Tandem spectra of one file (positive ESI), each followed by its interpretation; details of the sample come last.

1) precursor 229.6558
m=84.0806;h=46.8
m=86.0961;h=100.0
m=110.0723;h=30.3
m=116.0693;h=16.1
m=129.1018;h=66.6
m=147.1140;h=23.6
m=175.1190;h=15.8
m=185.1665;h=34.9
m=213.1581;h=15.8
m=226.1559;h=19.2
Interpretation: Unknown. It comes off at 57 s.

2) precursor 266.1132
m=84.0805;h=100.0 <C5H10N+>
m=86.0964;h=31.1 <C5H12N+>
m=129.1019;h=57.2 <C6H13N2O+>
m=136.0620;h=29.6
m=136.0706;h=33.3
m=175.1257;h=19.5
m=202.0974;h=29.3 <C11H12N3O+ loss of CH2O2 + H2O>
m=220.1086;h=32.5 <C11H14N3O2+ loss of CH2O2>
m=248.1024;h=36.9 <C12H14N3O3+ loss of H2O>
m=266.1131;h=98.6 <C12H16N3O4+ (precursor)>
Interpretation: Ion C12H16N3O4+, likely [M+H]+ of C12H15N3O4; structure open. A better scan would help confirm this. Confidence 0.73. It comes off at 57 s.

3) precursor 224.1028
m=84.0809;h=26.7 <C5H10N+>
m=86.0961;h=20.5
m=120.0813;h=18.0 <C8H10N+>
m=129.1007;h=11.4
m=174.1340;h=9.7
m=178.0967;h=82.8 <C9H12N3O+ loss of CH2O2>
m=190.9996;h=17.7
m=207.0325;h=26.0
m=209.0104;h=11.1
m=224.1039;h=100.0 <C10H14N3O3+ (precursor)>
Interpretation: Ion C10H14N3O3+, likely [M+H]+ of C10H13N3O3; structure open. Confidence 0.72. It comes off at 58 s.
Possible structures for C10H13N3O3 [M+H]+ (probability): 2-(but-2-enoylamino)-3-(1H-imidazol-5-yl)propanoic acid, CC=CC(=O)NC(Cc1cnc[nH]1)C(=O)O (in silico) (0.15) | C=C(C)C(=O)NC(Cc1cnc[nH]1)C(=O)O (0.04) | none of these (0.81)

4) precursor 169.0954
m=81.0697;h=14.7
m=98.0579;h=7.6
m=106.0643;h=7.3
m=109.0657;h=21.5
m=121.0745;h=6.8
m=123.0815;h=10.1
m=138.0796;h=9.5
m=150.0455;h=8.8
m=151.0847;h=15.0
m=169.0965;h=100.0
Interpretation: Precursor loses H2O to 151.0847. Fragments with one fitting formula: 81.0697 C6H9+. It comes off at 58 s.

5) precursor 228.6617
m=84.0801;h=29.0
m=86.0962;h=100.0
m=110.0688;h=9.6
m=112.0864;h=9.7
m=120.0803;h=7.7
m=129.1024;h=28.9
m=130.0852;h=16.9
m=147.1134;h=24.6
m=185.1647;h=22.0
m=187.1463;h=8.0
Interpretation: No annotation. It comes off at 58 s.

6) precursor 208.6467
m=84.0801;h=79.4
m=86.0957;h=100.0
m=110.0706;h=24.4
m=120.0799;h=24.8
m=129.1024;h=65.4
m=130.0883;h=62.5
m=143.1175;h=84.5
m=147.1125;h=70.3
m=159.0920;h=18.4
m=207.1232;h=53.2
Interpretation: No confident match or formula. It comes off at 58 s.

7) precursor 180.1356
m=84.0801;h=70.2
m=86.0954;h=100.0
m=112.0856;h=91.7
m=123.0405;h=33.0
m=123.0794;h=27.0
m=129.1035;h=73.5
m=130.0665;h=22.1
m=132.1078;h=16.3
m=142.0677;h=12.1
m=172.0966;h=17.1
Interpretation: Fragments with one fitting formula: 84.0801 C5H10N+. Commonly read as 84.0801 (lysine or pipecolate immonium), though other structures fit. It comes off at 59 s.

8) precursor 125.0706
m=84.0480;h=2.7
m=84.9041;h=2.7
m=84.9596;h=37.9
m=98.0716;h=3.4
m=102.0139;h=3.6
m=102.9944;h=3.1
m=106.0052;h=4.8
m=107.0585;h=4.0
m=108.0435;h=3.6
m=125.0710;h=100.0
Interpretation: Best ion formula, uncertain: C6H9N2O+. It comes off at 59 s.

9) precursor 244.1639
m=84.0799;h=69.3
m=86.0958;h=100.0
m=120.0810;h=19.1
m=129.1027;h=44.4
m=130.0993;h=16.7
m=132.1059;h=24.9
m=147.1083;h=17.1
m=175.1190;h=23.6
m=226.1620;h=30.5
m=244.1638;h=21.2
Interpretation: Fragments with one fitting formula: 86.0958 C5H12N+. Commonly read as 86.0958 (leucine or isoleucine immonium), though other structures fit. It comes off at 61 s.

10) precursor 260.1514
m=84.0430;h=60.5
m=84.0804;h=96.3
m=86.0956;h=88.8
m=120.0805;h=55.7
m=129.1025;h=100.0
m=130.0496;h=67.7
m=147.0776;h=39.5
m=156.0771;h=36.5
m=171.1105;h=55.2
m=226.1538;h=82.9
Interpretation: Best ion formula, uncertain: C12H22NO5+. The call may need more than this one scan. It comes off at 62 s.

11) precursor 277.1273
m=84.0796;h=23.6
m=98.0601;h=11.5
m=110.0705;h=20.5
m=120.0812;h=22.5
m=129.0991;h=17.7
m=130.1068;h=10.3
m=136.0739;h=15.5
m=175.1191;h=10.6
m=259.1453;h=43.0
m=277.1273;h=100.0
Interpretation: Best ion formula, uncertain: C11H18N4NaO3+. This ion alone may not settle the call. It comes off at 64 s.

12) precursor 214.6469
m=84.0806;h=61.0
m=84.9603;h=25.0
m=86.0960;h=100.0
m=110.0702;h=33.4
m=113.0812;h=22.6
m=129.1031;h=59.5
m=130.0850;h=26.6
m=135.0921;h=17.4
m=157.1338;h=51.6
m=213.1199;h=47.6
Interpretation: No annotation. It comes off at 64 s.

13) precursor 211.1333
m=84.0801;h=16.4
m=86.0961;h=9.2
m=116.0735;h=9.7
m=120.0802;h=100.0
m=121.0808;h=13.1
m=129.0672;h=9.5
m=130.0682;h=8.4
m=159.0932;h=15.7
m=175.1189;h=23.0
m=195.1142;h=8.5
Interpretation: Fragments with one fitting formula: 86.0961 C5H12N+. It comes off at 65 s.

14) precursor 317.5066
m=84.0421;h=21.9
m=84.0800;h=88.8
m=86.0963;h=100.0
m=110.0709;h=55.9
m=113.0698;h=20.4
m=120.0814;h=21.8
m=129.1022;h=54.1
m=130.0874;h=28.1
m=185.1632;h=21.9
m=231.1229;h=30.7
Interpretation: Fragments with one fitting formula: 110.0709 C5H8N3+, 86.0963 C5H12N+, 84.0800 C5H10N+. Commonly read as 110.0709 (histidine immonium), 86.0963 (leucine or isoleucine immonium), 84.0800 (lysine or pipecolate immonium), though other structures fit. It comes off at 65 s.

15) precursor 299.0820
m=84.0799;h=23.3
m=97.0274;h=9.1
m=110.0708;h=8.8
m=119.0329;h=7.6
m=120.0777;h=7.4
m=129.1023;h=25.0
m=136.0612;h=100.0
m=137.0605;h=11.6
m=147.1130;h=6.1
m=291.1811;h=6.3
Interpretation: Fragments with one fitting formula: 110.0708 C5H8N3+, 84.0799 C5H10N+. Commonly read as 84.0799 (lysine or pipecolate immonium), though other structures fit. Candidate ion formulas, none certain: C11H15N4O4S+ 0.33. It comes off at 66 s.

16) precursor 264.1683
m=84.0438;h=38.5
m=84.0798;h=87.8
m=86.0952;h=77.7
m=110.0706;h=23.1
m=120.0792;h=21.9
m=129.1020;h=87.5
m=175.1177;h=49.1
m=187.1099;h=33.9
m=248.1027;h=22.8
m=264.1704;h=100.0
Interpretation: Composition C12H23N3NaO2+; not identified further. This ion alone may not settle the call. It comes off at 66 s.

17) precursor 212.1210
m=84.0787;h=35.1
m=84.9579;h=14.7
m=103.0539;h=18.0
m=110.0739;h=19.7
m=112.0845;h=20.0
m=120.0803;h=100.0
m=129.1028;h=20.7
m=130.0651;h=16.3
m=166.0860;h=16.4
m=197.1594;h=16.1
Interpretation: Best ion formula, uncertain: C10H18N3S+. A better scan would help confirm this. Some main peaks are unassigned, so the spectrum may be mixed. It comes off at 67 s.

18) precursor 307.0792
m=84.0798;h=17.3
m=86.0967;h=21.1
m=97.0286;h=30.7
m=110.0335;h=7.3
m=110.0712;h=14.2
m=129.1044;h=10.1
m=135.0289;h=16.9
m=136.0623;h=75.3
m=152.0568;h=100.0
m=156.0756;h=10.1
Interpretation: Fragments with one fitting formula: 110.0712 C5H8N3+, 86.0967 C5H12N+. Commonly read as 86.0967 (leucine or isoleucine immonium), though other structures fit. Candidate ion formulas, none certain: C11H11N6O5+ 0.20. It comes off at 68 s.

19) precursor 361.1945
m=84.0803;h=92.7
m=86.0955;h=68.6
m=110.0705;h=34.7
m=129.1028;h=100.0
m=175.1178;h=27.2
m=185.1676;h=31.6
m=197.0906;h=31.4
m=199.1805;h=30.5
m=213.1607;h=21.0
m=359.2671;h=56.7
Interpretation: Fragments with one fitting formula: 129.1028 C6H13N2O+, 84.0803 C5H10N+. Commonly read as 84.0803 (lysine or pipecolate immonium), though other structures fit. It comes off at 69 s.

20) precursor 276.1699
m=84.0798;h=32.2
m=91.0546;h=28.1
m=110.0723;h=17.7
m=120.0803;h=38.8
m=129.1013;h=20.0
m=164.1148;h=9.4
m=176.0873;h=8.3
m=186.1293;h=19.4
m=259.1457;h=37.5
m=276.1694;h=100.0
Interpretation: Composition C15H22N3O2+; not identified further. A better scan would help confirm this. It comes off at 69 s.

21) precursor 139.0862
m=80.0498;h=2.0 <C5H6N+ loss of C2H5NO>
m=81.0700;h=1.5 <C6H9+ loss of CH2N2O>
m=96.0675;h=1.9
m=108.0685;h=2.2
m=108.9523;h=2.2
m=109.0752;h=15.1 <C6H9N2+ loss of CH2O>
m=112.0817;h=1.3
m=121.0757;h=35.5 <C7H9N2+ loss of H2O>
m=122.0788;h=2.5
m=139.0863;h=100.0 <C7H11N2O+ (precursor)>
Interpretation: Ion C7H11N2O+, likely [M+H]+ of C7H10N2O; structure open. Confidence 0.90. It comes off at 70 s.
Possible structures for C7H10N2O [M+H]+ (probability): 2-(3-methylpyrazin-2-yl)ethanol, Cc1nccnc1CCO (0.30) | 2-(6-methylpyrazin-2-yl)ethanol, Cc1cncc(CCO)n1 (0.21) | 2-(5-methylpyrazin-2-yl)ethanol, Cc1cnc(CCO)cn1 (0.05) | 3-(2-methyl-1H-imidazol-5-yl)prop-2-en-1-ol, Cc1ncc(C=CCO)[nH]1 (0.03) | none of these (0.41)

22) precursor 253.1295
m=80.0484;h=9.9
m=84.0806;h=38.1 <C5H10N+>
m=86.0956;h=30.0 <C5H12N+>
m=120.0806;h=36.8 <C8H10N+>
m=122.0963;h=20.3 <C8H12N+>
m=129.1029;h=9.0 <C6H13N2O+>
m=132.0801;h=8.9 <C9H10N+>
m=148.1131;h=18.5 <C10H14N+>
m=175.1233;h=14.1
m=253.1285;h=100.0 <C11H17N4O3+ (precursor)>
Interpretation: Ion C11H17N4O3+, likely [M+H]+ of C11H16N4O3; structure open. A better scan would help confirm this. Confidence 0.70. It comes off at 71 s.

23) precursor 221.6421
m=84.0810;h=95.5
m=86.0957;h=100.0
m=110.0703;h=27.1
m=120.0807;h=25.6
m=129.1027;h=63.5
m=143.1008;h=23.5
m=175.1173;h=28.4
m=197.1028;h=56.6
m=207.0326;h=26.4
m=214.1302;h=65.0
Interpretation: No confident match or formula. It comes off at 73 s.

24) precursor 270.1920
m=84.0812;h=13.9 <C5H10N+>
m=86.0966;h=21.3 <C5H12N+>
m=103.0513;h=7.4 <C3H7N2O2+>
m=110.0702;h=8.1
m=120.0816;h=8.6 <C8H10N+>
m=129.1012;h=17.0
m=138.1281;h=7.6 <C9H16N+>
m=183.1486;h=22.9 <C10H19N2O+ loss of C2H5N3O>
m=211.1434;h=29.3
m=270.1929;h=100.0 <C12H24N5O2+ (precursor)>
Interpretation: Ion C12H24N5O2+, likely [M+H]+ of C12H23N5O2; structure open. A better scan would help confirm this. Confidence 0.76. It comes off at 73 s.
Possible structures for C12H23N5O2 [M+H]+ (probability): cyclo(L-Leu-Arg), CC(C)CC1NC(=O)C(CCCNC(=N)N)NC1=O (0.32) | CCC(C)C1NC(=O)C(CCCNC(=N)N)NC1=O (in silico) (0.05) | none of these (0.63)

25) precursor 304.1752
m=84.0805;h=100.0 <C5H10N+>
m=86.0952;h=51.5
m=97.0277;h=20.0
m=110.0713;h=60.8 <C5H8N3+>
m=129.1021;h=97.4 <C6H13N2O+>
m=136.0633;h=51.0 <C7H8N2O+•>
m=152.0574;h=60.0 <C5H6N5O+>
m=178.0618;h=24.8 <C8H8N3O2+>
m=195.0846;h=24.2
m=301.2026;h=21.7
Interpretation: [M+H]+ of C15H21N5O2; a weak lead is N=C(N)NCCCC1NC(=O)C(Cc2ccccc2)NC1=O or something close to it. A better scan would help confirm this. Confidence 0.52. It comes off at 74 s.
Possible structures for C15H21N5O2 [M+H]+ (probability): N=C(N)NCCCC1NC(=O)C(Cc2ccccc2)NC1=O (0.52) | none of these (0.48)

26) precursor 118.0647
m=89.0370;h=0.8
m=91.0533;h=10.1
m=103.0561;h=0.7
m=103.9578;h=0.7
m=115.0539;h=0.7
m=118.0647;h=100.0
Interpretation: Composition C8H8N+; not identified further. A better scan would help confirm this. It comes off at 79 s.

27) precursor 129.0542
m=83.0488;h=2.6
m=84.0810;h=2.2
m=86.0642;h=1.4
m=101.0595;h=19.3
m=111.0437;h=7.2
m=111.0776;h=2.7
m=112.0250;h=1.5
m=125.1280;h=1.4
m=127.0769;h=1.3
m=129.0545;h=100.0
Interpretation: Precursor loses H2O to 111.0437, CO to 101.0595, CH2O2 to 83.0488. It comes off at 79 s.

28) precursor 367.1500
m=118.0638;h=33.9
m=130.0650;h=49.6 <C9H8N+>
m=144.0797;h=45.2
m=146.0603;h=56.3 <C9H8NO+>
m=156.0810;h=37.3 <C11H10N+>
m=188.0706;h=62.4 <C11H10NO2+>
m=229.0961;h=79.6 <C13H13N2O2+>
m=276.1253;h=29.2 <C15H18NO4+ loss of C2H5NO3>
m=332.1153;h=55.2 <C17H18NO6+ loss of H2O + NH3>
m=349.1394;h=100.0 <C17H21N2O6+ loss of H2O>
Interpretation: [M+H]+ of C17H22N2O7; probably 1-beta-D-Glucopyranosyl-L-tryptophan, NC(Cc1cn(C2OC(CO)C(O)C(O)C2O)c2ccccc12)C(=O)O or a near isomer. Confidence 0.72. It comes off at 81 s.
Possible structures for C17H22N2O7 [M+H]+ (probability): 1-beta-D-Glucopyranosyl-L-tryptophan, NC(Cc1cn(C2OC(CO)C(O)C(O)C2O)c2ccccc12)C(=O)O (0.10) | Tryptophan 2-C-mannoside, NC(Cc1c(C2OC(CO)C(O)C(O)C2O)[nH]c2ccccc12)C(=O)O (0.10) | none of these (0.80)

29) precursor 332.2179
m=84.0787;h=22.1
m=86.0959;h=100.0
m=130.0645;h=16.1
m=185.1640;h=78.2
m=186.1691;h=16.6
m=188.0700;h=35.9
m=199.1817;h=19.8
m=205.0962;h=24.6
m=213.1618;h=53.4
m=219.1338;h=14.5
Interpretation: Ion C15H30N3O5+, likely [M+H]+ of C15H29N3O5; structure open. It comes off at 81 s.

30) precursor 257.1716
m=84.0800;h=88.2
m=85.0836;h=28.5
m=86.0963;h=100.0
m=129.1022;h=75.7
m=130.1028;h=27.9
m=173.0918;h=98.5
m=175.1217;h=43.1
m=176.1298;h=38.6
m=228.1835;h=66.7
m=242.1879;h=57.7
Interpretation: Fragments with one fitting formula: 84.0800 C5H10N+. Commonly read as 84.0800 (lysine or pipecolate immonium), though other structures fit. It comes off at 81 s.

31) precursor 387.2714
m=112.0866;h=5.8 <C5H10N3+>
m=118.0633;h=6.6
m=146.0576;h=7.6
m=169.1342;h=5.7 <C9H17N2O+>
m=188.0697;h=14.2
m=205.0954;h=9.6 <C9H11N5O+•>
m=211.1560;h=5.5 <C10H19N4O+>
m=274.1883;h=8.9 <C11H24N5O3+>
m=385.2614;h=5.0
m=387.2716;h=100.0 <C17H35N6O4+ (precursor)>
Interpretation: Ion C17H35N6O4+, likely [M+H]+ of C17H34N6O4; structure open. Confidence 0.88. It comes off at 86 s.

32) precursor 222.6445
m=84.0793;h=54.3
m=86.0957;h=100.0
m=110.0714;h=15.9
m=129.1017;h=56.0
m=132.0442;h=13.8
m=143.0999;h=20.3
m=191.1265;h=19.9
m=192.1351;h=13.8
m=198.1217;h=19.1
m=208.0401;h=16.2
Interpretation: Unassigned. It comes off at 86 s.

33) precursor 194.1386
m=86.0962;h=100.0 <C5H12N+>
m=87.0987;h=10.4
m=98.0614;h=17.3
m=112.0871;h=25.9
m=115.0966;h=14.7
m=119.0829;h=7.2
m=131.1356;h=7.2
m=132.1017;h=26.9 <C6H14NO2+ loss of C2H6O2>
m=157.1069;h=16.9
m=177.1053;h=12.4
Interpretation: Best ion formula, uncertain: C8H20NO4+. A better scan would help confirm this. Confidence 0.82. It comes off at 87 s.

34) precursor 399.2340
m=86.0961;h=19.9 <C5H12N+>
m=118.0639;h=13.1
m=144.0817;h=18.1 <C10H10N+>
m=146.0599;h=34.4 <C9H8NO+>
m=188.0704;h=100.0 <C11H10NO2+>
m=189.0789;h=12.8 <C11H11NO2+•>
m=197.1312;h=7.6
m=205.0953;h=51.8
m=230.1123;h=8.7
m=399.2358;h=86.9 <C17H31N6O5+ (precursor)>
Interpretation: [M+H]+ of C17H30N6O5; a weak lead is Pyroglutamylisoleucylarginine, CCC(C)C(NC(=O)C1CCC(=O)N1)C(=O)NC(CCCN=C(N)N)C(=O)O or something close to it. Confidence 0.65. It comes off at 88 s.

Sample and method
Source: Eggerthella lenta
MS platform: maXis
Preparation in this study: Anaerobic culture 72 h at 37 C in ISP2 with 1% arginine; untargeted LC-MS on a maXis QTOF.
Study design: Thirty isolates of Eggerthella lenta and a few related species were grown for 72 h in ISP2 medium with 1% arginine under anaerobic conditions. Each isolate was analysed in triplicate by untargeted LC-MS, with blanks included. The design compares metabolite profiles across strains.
Setting: anaerobic, 37 C
Medium: ISP2 with 1% arginine
Time: 72 h
Method: maXis
Strain: 326I6NA
Data set: UCSF E lenta cultures of 30 isolates
